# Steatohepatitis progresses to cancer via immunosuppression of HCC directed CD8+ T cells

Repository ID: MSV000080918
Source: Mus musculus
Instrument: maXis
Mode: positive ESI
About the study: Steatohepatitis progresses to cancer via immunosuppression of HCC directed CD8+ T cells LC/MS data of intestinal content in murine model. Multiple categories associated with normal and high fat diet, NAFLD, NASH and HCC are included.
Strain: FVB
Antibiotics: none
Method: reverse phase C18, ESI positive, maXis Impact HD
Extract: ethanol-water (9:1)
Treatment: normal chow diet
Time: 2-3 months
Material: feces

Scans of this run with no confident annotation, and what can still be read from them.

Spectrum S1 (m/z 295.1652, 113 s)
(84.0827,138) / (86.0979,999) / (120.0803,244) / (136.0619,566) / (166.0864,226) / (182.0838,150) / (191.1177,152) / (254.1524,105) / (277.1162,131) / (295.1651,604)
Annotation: Composition C15H23N2O4+; not identified further. This scan alone may not settle the call.

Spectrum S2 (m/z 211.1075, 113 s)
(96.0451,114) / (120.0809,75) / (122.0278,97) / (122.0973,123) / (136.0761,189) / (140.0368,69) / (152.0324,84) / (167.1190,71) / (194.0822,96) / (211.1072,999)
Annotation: Best ion formula, uncertain: C10H15N2O3+.

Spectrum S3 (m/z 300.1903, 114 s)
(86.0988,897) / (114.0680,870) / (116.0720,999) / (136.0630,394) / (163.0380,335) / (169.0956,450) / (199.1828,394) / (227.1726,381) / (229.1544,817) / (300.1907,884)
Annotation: Best ion formula, uncertain: C14H26N3O4+. This scan alone may not settle the call.

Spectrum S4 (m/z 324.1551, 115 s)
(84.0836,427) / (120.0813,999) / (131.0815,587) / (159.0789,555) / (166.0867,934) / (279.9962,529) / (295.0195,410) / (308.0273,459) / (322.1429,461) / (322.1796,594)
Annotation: By mass alone: 166.0867 C9H12NO2+, 131.0815 C5H11N2O2+, 120.0813 C8H10N+. Commonly read as 120.0813 (phenylalanine immonium), though other structures fit.

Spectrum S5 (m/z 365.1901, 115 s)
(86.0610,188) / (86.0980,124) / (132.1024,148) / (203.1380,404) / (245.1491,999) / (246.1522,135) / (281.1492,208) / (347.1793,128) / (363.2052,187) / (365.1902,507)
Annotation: Best ion formula, uncertain: C15H29N2O8+. The call may need more than this one scan.
Peak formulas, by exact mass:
86.0610: C4H8NO+
132.1024: C6H14NO2+
203.1380: C9H19N2O3+
245.1491: C11H21N2O4+
281.1492: C14H21N2O4+ loss of CH8O4
365.1902: C15H29N2O8+ precursor

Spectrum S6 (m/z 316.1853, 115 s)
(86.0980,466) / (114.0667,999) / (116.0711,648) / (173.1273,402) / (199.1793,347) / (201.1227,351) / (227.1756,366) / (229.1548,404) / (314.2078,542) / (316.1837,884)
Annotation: By mass alone: 116.0711 C5H10NO2+.

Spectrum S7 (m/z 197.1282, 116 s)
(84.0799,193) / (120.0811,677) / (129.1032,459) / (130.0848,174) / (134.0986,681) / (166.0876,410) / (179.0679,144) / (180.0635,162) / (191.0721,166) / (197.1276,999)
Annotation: Best ion formula, uncertain: C10H17N2O2+.

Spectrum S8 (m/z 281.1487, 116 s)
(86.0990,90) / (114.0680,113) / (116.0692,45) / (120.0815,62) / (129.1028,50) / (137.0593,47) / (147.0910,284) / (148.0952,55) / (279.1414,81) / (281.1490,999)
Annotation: [M+H]+ of C14H20N2O4; a weak lead is Tyrosyl-Valine, CC(C)C(NC(=O)C(N)Cc1ccc(O)cc1)C(=O)O or something close to it. This scan alone may not settle the call.
Peak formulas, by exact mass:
120.0815: C8H10N+
129.1028: C6H13N2O+
137.0593: C8H9O2+
147.0910: C9H11N2+
281.1490: C14H21N2O4+ precursor
Possible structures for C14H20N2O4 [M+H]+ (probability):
Tyrosyl-Valine, CC(C)C(NC(=O)C(N)Cc1ccc(O)cc1)C(=O)O, p=28%
CCCC(NC(=O)C(N)Cc1ccc(O)cc1)C(=O)O (in silico), p=5%
something else, p=67%

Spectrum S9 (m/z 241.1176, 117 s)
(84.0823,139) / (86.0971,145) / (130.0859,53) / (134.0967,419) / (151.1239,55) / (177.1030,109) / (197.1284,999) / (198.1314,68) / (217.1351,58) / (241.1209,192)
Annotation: C11H17N2O4+; most likely C11H16N2O4 as [M+H]+. No structure assigned.
Peak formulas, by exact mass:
86.0971: C5H12N+
130.0859: C6H12NO2+
134.0967: C9H12N+
151.1239: C9H15N2+ loss of C2H2O4
177.1030: C10H13N2O+ loss of CH2O2 + H2O
197.1284: C10H17N2O2+ loss of CO2
241.1209: C11H17N2O4+ precursor

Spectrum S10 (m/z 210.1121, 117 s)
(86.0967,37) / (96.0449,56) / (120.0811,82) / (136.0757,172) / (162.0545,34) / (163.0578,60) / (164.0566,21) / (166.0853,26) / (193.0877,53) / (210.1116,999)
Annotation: C11H16NO3+; most likely C11H15NO3 as [M+H]+. No structure assigned.
Peak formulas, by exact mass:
86.0967: C5H12N+
96.0449: C5H6NO+
120.0811: C8H10N+ loss of C3H6O3
136.0757: C8H10NO+ loss of C3H6O2
162.0545: C9H8NO2+ loss of C2H8O
166.0853: C9H12NO2+ loss of C2H4O
210.1116: C11H16NO3+ precursor
Possible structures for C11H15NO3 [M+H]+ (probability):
Tyrosine ethyl ester, CCOC(=O)C(N)Cc1ccc(O)cc1, p=10%
something else, p=90%

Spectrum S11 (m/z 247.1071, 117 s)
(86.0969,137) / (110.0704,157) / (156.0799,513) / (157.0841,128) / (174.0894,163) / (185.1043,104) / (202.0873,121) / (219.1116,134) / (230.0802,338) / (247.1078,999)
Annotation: Composition C13H15N2O3+; not identified further.

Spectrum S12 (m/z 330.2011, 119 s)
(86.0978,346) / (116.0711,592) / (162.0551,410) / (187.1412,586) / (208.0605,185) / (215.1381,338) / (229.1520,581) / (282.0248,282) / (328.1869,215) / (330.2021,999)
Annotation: Best ion formula, uncertain: C15H28N3O5+.

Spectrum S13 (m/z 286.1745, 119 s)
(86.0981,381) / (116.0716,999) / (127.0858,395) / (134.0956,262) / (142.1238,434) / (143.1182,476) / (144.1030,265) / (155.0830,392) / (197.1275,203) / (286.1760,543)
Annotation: Composition C13H24N3O4+; not identified further. This scan alone may not settle the call.

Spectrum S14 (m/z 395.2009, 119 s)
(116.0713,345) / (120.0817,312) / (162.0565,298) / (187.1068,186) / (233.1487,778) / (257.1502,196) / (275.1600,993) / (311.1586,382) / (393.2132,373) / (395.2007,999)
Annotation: Mass differences fit C6H10O5 to 233.1487. By mass alone: 116.0713 C5H10NO2+.

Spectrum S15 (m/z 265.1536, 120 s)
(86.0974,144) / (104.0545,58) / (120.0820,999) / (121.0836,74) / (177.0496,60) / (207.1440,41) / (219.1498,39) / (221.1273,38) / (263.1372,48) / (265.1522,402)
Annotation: Composition C14H21N2O3+; not identified further. This scan alone may not settle the call.

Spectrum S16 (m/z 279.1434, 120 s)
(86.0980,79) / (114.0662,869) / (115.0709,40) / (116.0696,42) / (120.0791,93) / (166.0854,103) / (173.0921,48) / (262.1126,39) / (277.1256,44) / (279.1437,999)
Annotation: Best ion formula, uncertain: C13H19N4O3+. This scan alone may not settle the call.
Peak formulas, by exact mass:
114.0662: C4H8N3O+
166.0854: C9H12NO2+
173.0921: C7H13N2O3+
279.1437: C13H19N4O3+ precursor

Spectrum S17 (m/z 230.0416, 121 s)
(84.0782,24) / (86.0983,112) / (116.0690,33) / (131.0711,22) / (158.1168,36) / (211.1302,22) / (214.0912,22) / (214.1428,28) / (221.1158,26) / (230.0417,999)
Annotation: Composition C10H9NNaO4+; not identified further. This ion alone may not settle the call.

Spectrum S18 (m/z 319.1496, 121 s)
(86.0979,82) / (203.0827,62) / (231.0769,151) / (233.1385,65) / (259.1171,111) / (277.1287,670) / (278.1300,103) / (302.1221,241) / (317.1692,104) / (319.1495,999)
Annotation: Tentative formulas, best first: C13H23N2O7+ (score 0.75, explains 52%). Assuming C13H23N2O7+: peaks explained: 302.1221 C13H20NO7+, 277.1287 C12H21O7+, 259.1171 C12H19O6+, 233.1385 C11H21O5+, 231.0769 C12H11N2O3+.

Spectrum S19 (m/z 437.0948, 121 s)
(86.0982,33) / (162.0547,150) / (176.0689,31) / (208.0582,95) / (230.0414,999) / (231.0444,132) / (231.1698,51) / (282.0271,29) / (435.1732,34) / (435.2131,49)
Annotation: Best ion formula, uncertain: C20H18N2NaO8+.
Peak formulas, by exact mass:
162.0547: C9H8NO2+
208.0582: C8H11NNaO4+
230.0414: C10H9NNaO4+

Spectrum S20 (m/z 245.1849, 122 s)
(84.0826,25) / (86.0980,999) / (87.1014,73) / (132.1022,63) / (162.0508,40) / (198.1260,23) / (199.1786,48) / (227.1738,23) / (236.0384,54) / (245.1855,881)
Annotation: Composition C12H25N2O3+; not identified further. This scan alone may not settle the call. Some main peaks are unassigned, so the spectrum may be mixed.

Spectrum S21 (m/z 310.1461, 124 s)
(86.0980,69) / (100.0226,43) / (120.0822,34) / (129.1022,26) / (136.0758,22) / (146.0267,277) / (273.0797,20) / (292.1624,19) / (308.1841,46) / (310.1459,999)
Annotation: Best ion formula, uncertain: C16H24NO3S+.
Peak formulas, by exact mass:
136.0758: C8H10NO+
146.0267: C5H8NO2S+
310.1459: C16H24NO3S+ precursor
Possible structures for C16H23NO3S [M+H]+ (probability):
CCC(C)(C)c1ccc(OCC2NC(C(=O)O)CS2)cc1, p=15%
something else, p=85%

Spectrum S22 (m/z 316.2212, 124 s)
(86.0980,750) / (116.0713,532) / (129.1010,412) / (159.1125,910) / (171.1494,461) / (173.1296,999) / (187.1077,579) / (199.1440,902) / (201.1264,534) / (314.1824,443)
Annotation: Best ion formula, uncertain: C15H30N3O4+. This scan alone may not settle the call.

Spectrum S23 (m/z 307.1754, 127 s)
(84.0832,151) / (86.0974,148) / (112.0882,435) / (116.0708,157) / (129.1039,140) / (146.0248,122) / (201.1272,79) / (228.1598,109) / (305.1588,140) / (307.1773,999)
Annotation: By mass alone: 116.0708 C5H10NO2+.

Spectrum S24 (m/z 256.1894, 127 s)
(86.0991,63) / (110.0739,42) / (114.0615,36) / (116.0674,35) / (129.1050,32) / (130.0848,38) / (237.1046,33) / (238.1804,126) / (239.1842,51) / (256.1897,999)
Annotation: Best ion formula, uncertain: C14H26NO3+.

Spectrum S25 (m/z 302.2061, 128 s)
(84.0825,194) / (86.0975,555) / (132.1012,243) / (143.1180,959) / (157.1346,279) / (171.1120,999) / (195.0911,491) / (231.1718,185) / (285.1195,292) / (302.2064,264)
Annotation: C14H28N3O4+; most likely C14H27N3O4 as [M+H]+. No structure assigned. This scan alone may not settle the call.
Peak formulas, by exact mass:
132.1012: C6H14NO2+
143.1180: C7H15N2O+
171.1120: C8H15N2O2+
231.1718: C14H21N3+•
302.2064: C14H28N3O4+ precursor
Possible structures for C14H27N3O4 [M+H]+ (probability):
Ala-Leu-Val, CC(C)CC(NC(=O)C(C)N)C(=O)NC(C(=O)O)C(C)C, p=16%
Ala-Ile-Val, CCC(C)C(NC(=O)C(C)N)C(=O)NC(C(=O)O)C(C)C, p=8%
Ala-Val-Leu, CC(C)CC(NC(=O)C(NC(=O)C(C)N)C(C)C)C(=O)O, p=3%
something else, p=73%

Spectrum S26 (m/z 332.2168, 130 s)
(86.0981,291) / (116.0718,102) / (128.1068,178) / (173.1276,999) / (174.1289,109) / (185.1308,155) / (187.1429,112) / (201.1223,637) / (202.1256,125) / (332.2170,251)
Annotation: Composition C15H30N3O5+; not identified further. This scan alone may not settle the call.

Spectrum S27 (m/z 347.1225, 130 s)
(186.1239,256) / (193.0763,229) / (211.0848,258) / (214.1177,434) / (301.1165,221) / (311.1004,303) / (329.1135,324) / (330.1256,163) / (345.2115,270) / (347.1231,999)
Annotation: Composition C17H19N2O6+; not identified further. This scan alone may not settle the call.

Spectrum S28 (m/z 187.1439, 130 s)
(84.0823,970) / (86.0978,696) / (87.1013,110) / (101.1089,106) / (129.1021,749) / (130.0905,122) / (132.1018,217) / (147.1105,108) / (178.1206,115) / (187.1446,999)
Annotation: Composition C9H19N2O2+; not identified further. This scan alone may not settle the call.

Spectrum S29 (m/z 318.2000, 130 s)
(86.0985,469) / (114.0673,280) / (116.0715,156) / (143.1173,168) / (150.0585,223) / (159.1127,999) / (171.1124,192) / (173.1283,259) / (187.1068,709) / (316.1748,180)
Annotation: No annotation.

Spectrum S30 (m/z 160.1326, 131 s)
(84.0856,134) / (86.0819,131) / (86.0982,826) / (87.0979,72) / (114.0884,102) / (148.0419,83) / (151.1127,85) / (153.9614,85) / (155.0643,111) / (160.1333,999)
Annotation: Composition C8H18NO2+; not identified further. Some main peaks are unassigned, so the spectrum may be mixed.

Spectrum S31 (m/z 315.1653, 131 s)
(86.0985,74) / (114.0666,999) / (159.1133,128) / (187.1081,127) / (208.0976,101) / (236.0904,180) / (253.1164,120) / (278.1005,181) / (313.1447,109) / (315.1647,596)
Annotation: Tentative formulas, best first: C13H23N4O5+ (score 0.71, explains 64%). Top candidate: [M+H]+ of C13H22N4O5. Assuming C13H23N4O5+: fragments: 208.0976 C11H14NO3+, 187.1081 C8H15N2O3+, 159.1133 C7H15N2O2+, 114.0666 C4H8N3O+.

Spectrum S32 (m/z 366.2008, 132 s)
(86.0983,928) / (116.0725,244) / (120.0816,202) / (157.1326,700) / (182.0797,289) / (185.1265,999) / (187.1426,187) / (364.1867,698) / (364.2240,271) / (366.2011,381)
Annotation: Best ion formula, uncertain: C18H28N3O5+.

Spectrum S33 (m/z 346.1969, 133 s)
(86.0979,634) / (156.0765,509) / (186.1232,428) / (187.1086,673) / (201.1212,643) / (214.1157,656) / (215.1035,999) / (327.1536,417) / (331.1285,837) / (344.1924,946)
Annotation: Best ion formula, uncertain: C15H28N3O6+.

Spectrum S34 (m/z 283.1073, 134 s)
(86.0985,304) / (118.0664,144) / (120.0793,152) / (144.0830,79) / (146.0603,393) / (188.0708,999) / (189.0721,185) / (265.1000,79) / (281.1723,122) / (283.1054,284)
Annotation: C16H15N2O3+; most likely C16H14N2O3 as [M+H]+. No structure assigned.
Peak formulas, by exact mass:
146.0603: C9H8NO+
188.0708: C11H10NO2+ loss of C5H5NO
283.1054: C16H15N2O3+ precursor
